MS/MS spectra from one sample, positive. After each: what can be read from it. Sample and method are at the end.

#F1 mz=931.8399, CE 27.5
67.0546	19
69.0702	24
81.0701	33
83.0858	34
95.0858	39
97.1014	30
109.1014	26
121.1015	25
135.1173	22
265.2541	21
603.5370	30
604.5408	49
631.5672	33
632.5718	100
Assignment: Tentative composition C58H111N2O6+. This ion alone may not settle the call. Confidence 0.67. RT 21.3 min.

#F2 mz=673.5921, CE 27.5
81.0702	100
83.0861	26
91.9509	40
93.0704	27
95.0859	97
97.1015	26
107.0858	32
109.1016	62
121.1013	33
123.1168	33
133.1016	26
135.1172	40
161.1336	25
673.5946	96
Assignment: Likely the lipid CE 20:4 (C47H76O2, [M+H]+). Confidence 0.81. RT 21.3 min.

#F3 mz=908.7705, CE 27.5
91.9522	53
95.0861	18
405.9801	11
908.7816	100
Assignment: Tentative composition C57H104NaO6+. The selected precursor is its M+1 isotope peak. RT 21.3 min.

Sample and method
Source: Mus musculus
MS platform: Thermo Q Exactive Orbitrap
Run details: treatment: dimethyl fumarate; material: blood plasma; medium: high-fat diet; diet: HFD; chromatography: Reversed phase; Thermo Acclaim C30 (150 x 2.1mm,3um); sample source: Plasma
Data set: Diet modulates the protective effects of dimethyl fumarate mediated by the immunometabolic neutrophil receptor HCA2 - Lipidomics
